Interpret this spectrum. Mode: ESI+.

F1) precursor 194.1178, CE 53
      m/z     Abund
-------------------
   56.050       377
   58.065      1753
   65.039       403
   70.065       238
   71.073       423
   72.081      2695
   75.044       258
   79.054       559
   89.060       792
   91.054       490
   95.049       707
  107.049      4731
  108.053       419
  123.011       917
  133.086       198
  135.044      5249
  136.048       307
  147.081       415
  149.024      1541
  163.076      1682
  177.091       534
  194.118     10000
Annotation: Ion C11H16NO2+, likely [M+H]+ of C11H15NO2; structure open. Observed at 1605 s.
Chance of each structure for C11H15NO2 [M+H]+: 3,4-Methylenedioxy-N-methylamphetamine (MDMA), CNC(C)Cc1ccc2c(c1)OCO2 (0.27); other (0.73)
Peak assignments: 194.118 = C11H16NO2+ (precursor); 177.091 = C11H13O2+ (loss of NH3); 163.076 = C10H11O2+ (loss of CH5N); 147.081 = C10H11O+ (loss of CH5NO); 135.044 = C8H7O2+ (loss of C3H9N); 107.049 = C7H7O+ (loss of C4H9NO); 95.049 = C6H7O+ (loss of C5H9NO); 91.054 = C7H7+; 79.054 = C6H7+; 75.044 = C3H7O2+; 72.081 = C4H10N+; 70.065 = C4H8N+; 65.039 = C5H5+; 58.065 = C3H8N+; 56.050 = C3H6N+

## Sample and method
Species named by the depositors: Mus musculus
MS platform: Thermo Q Exactive Orbitrap
This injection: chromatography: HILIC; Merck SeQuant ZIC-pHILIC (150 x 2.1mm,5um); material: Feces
Project: Human to mouse microbiota transfer model demonstrates disease-modifying effects of the short-chain fatty acid biotherapy modified microbiota
